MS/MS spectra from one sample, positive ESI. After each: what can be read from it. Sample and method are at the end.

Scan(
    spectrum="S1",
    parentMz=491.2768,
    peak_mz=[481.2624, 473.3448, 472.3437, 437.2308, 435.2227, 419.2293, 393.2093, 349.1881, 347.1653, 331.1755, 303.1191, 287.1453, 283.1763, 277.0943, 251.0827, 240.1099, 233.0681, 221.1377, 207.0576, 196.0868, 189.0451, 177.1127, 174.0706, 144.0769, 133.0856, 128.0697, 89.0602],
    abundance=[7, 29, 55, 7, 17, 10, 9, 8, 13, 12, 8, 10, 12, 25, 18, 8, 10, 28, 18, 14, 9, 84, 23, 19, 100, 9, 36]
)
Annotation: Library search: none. No formula scored well. Fragments with one fitting formula: 144.0769 C5H10N3O2+, 133.0856 C6H13O3+, 89.0602 C4H9O2+. Possible markers: 133.0856 (polyethylene glycol unit), 89.0602 (polyethylene glycol unit). RT 3.5 min.

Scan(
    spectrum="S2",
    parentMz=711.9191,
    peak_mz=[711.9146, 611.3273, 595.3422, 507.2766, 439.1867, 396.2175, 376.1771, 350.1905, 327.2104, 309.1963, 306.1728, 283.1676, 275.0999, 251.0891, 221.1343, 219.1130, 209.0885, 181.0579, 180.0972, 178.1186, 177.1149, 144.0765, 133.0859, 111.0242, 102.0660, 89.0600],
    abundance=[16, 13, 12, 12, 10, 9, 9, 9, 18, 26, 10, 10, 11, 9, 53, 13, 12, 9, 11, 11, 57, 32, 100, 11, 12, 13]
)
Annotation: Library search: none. No formula scored well. Fragments with one fitting formula: 144.0765 C5H10N3O2+, 133.0859 C6H13O3+, 102.0660 C3H8N3O+, 89.0600 C4H9O2+. Possible markers: 133.0859 (polyethylene glycol unit). RT 3.5 min.

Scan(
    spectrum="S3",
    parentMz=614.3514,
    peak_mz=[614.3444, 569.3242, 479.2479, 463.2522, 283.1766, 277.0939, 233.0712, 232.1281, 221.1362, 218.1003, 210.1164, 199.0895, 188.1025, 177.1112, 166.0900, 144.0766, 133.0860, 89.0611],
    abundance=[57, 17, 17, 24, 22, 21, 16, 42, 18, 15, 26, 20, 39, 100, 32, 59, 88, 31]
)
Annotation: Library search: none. No formula scored well. Fragments with one fitting formula: 144.0766 C5H10N3O2+, 133.0860 C6H13O3+. Possible markers: 133.0860 (polyethylene glycol unit). RT 3.8 min.

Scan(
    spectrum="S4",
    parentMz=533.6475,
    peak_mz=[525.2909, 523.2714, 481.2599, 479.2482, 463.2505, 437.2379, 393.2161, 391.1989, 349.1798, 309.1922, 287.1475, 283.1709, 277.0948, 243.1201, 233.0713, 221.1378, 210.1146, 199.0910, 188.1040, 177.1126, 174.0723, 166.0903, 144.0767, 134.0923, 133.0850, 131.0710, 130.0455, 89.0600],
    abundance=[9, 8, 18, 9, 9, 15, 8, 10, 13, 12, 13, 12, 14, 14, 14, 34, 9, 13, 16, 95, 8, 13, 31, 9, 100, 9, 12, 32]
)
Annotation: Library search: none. No formula scored well. Fragments with one fitting formula: 144.0767 C5H10N3O2+, 89.0600 C4H9O2+. Possible markers: 89.0600 (polyethylene glycol unit). RT 3.7 min.

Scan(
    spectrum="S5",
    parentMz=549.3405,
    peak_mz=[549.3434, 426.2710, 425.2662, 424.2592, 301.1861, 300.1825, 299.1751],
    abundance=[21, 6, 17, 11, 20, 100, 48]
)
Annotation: Ion C32H45N4O4+, likely [M+H]+ of C32H44N4O4; structure open. This scan alone may not settle the call. RT 4.1 min.
Peak assignments: 299.1751 C18H23N2O2+; 300.1825 C18H24N2O2+•; 424.2592 C25H34N3O3+; 425.2662 C25H35N3O3+•; 549.3434 C32H45N4O4+ precursor

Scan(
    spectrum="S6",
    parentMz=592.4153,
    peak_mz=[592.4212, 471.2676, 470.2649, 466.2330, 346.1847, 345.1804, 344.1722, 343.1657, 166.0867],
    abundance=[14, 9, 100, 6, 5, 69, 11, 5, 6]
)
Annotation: Best ion formula, uncertain: C34H58NO7+. This scan alone may not settle the call. Much of the strong signal is not assigned to this ion. RT 3.4 min.

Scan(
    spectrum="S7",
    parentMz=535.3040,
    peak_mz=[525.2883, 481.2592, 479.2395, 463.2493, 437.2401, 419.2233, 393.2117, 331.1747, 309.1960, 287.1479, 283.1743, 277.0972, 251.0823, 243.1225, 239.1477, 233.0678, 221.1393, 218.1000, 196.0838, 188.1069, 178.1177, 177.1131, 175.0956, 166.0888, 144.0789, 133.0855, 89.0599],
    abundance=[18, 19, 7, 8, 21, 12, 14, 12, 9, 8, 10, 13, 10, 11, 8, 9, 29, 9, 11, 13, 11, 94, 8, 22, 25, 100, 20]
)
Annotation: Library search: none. No formula scored well. Fragments with one fitting formula: 133.0855 C6H13O3+, 89.0599 C4H9O2+. Possible markers: 133.0855 (polyethylene glycol unit), 89.0599 (polyethylene glycol unit). RT 3.6 min.

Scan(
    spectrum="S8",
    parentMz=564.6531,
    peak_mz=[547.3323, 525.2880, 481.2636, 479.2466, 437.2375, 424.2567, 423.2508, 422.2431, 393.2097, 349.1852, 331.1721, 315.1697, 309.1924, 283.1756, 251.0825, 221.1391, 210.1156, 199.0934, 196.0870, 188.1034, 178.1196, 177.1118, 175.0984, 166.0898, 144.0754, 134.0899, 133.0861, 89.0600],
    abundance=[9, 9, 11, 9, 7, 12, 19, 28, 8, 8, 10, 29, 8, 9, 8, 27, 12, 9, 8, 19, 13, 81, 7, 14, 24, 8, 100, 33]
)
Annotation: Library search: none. No formula scored well. Fragments with one fitting formula: 133.0861 C6H13O3+, 89.0600 C4H9O2+. Possible markers: 133.0861 (polyethylene glycol unit), 89.0600 (polyethylene glycol unit). RT 3.7 min.

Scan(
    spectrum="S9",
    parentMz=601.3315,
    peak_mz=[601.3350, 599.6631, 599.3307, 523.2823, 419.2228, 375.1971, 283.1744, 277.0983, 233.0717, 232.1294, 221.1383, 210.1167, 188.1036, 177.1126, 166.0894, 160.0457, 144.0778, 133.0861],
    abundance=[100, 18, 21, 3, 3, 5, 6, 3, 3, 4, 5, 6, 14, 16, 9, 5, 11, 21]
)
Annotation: Best ion formula, uncertain: C33H46N4NaO5+. Another ion of the same compound would help confirm this. RT 3.8 min.
Peak assignments: 144.0778 C8H11NNa+; 232.1294 C9H18N3O4+; 283.1744 C11H24N4NaO3+; 601.3350 C33H46N4NaO5+ precursor

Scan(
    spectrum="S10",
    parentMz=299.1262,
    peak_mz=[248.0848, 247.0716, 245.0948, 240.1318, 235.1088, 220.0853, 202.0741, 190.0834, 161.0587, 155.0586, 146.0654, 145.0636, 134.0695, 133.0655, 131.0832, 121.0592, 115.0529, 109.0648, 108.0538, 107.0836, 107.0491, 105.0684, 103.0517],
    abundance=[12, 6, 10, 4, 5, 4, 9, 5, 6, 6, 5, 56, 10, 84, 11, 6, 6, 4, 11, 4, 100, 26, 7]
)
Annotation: Best ion formula, uncertain: C18H19O4+. This scan alone may not settle the call. RT 4.1 min.
Peak assignments: 107.0491 C7H7O+; 109.0648 C7H9O+; 133.0655 C9H9O+; 145.0636 C10H9O+; 161.0587 C10H9O2+; 245.0948 C18H13O+ (3 H2O lost)

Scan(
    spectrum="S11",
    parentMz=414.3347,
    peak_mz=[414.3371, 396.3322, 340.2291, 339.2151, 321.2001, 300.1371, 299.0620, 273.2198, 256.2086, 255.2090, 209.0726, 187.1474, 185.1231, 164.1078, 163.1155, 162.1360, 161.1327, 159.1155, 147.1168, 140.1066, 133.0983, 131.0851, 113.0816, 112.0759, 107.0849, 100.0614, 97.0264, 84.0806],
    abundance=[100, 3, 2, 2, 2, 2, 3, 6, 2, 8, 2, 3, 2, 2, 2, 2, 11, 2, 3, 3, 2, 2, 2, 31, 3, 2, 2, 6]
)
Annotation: Ion C27H44NO2+, likely [M+H]+ of C27H43NO2; structure open. RT 4.0 min.
Chance of each structure for C27H43NO2 [M+H]+: CC1C=CC2(NC1)OC1CC3C4CCC5CC(O)CCC5(C)C4CCC3(C)C1C2C (in silico) 16%; CC1CNC2=C(C1)OC1CC3C4CCC5CC(O)CCC5(C)C4CCC3(C)C1C2C 10%; CC1CN=C(C(C)C2CCC3C4CCC5CC(O)CCC5(C)C4CCC23C)C(=O)C1 3%; not listed 71%
Peak assignments: 84.0806 C5H10N+; 107.0849 C8H11+; 112.0759 C6H10NO+; 131.0851 C10H11+; 140.1066 C8H14NO+; 147.1168 C11H15+; 161.1327 C12H17+; 187.1474 C14H19+; 414.3371 C27H44NO2+ precursor

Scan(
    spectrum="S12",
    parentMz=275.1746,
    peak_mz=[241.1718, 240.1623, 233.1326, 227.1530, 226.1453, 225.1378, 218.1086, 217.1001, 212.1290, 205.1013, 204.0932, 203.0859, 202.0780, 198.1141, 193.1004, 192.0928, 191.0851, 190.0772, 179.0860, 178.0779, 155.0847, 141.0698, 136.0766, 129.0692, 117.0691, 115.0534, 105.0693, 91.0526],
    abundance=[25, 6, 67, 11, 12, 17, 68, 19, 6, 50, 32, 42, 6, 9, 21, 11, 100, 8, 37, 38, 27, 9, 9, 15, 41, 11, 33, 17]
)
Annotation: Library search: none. No formula scored well. Fragments with one fitting formula: 141.0698 C11H9+, 129.0692 C10H9+, 117.0691 C9H9+, 105.0693 C8H9+. RT 4.1 min.

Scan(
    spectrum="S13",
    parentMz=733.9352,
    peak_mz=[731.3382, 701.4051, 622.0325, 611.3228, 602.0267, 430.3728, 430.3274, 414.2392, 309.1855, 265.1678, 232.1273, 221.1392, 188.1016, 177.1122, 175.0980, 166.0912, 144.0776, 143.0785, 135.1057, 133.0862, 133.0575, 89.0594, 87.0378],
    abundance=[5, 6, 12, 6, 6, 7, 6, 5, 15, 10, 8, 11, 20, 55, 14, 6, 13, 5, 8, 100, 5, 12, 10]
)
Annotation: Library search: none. No formula scored well. Fragments with one fitting formula: 133.0862 C6H13O3+, 89.0594 C4H9O2+. Possible markers: 133.0862 (polyethylene glycol unit). RT 3.6 min.

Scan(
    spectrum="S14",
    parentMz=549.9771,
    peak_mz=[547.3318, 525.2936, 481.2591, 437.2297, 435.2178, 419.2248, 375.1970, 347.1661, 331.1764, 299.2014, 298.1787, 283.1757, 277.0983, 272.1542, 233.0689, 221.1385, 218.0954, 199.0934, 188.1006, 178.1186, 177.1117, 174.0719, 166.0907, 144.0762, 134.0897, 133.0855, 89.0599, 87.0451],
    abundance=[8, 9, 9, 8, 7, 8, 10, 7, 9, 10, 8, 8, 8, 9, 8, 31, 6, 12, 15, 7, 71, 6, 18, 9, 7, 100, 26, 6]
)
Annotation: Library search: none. No formula scored well. Fragments with one fitting formula: 144.0762 C5H10N3O2+, 133.0855 C6H13O3+, 89.0599 C4H9O2+. Possible markers: 133.0855 (polyethylene glycol unit), 89.0599 (polyethylene glycol unit). RT 3.7 min.

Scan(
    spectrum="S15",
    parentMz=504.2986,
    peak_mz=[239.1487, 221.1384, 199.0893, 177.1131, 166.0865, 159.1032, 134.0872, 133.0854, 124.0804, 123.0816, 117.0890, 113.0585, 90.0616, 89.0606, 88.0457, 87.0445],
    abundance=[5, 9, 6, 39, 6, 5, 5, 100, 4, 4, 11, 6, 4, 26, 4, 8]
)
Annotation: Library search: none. No formula scored well. Fragments with one fitting formula: 166.0865 C9H12NO2+, 133.0854 C6H13O3+, 87.0445 C4H7O2+. Possible markers: 133.0854 (polyethylene glycol unit). RT 3.6 min.

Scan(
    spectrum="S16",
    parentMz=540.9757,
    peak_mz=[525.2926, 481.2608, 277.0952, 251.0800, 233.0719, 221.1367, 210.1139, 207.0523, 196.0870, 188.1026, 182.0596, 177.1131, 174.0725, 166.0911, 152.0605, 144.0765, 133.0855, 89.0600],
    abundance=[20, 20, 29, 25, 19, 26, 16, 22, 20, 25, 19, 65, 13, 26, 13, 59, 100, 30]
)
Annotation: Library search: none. No formula scored well. Fragments with one fitting formula: 144.0765 C5H10N3O2+, 133.0855 C6H13O3+, 89.0600 C4H9O2+. Possible markers: 133.0855 (polyethylene glycol unit), 89.0600 (polyethylene glycol unit). RT 3.7 min.

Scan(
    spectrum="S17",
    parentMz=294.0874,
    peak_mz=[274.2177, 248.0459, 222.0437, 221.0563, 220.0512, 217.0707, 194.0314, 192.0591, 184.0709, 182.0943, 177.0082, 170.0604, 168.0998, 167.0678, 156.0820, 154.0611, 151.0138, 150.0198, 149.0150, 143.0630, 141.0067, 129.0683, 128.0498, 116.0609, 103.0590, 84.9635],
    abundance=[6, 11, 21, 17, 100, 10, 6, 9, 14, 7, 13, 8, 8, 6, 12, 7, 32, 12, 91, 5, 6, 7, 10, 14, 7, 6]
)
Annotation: Ion C15H17ClNO3+, likely [M+H]+ of C15H16ClNO3; structure open. This scan alone may not settle the call. RT 3.9 min.
Peak assignments: 116.0609 C9H8+•; 128.0498 C9H6N+; 143.0630 C8H12Cl+; 149.0150 C9H6Cl+; 170.0604 C11H8NO+; 220.0512 C12H11ClNO+ (C3H6O2 lost); 222.0437 C12H11ClO2+•

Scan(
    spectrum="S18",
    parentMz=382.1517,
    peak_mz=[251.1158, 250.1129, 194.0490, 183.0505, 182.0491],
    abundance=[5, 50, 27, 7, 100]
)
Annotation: [M+H]+ of C16H23N5O4S, probably CSc1nc(NCC=C(C)C)c2ncn(C3OC(CO)C(O)C3O)c2n1. RT 4.0 min.
Chance of each structure for C16H23N5O4S [M+H]+: CSc1nc(NCC=C(C)C)c2ncn(C3OC(CO)C(O)C3O)c2n1 74%; not listed 26%
Peak assignments: 182.0491 C6H8N5S+; 194.0490 C7H8N5S+; 250.1129 C13H18N2OS+•

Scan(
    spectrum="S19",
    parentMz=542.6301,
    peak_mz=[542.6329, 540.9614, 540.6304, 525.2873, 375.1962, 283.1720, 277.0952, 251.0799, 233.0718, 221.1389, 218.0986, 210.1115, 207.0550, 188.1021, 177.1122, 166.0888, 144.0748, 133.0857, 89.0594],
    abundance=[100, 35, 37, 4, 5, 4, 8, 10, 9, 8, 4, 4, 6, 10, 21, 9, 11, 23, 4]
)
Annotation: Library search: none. No formula scored well. Fragments with one fitting formula: 133.0857 C6H13O3+, 89.0594 C4H9O2+. Possible markers: 133.0857 (polyethylene glycol unit). RT 3.6 min.

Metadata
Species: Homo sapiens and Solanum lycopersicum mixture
Acquired on: maXis
Preparation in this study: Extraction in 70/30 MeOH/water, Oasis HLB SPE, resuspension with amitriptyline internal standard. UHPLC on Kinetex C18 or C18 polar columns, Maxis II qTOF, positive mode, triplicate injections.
This injection: serum percent: 25; extract: 70/30 methanol/water, SPE Oasis HLB; material: mixture of human serum (NIST SRM 1950), human fecal extracts and tomato seedling extract
Data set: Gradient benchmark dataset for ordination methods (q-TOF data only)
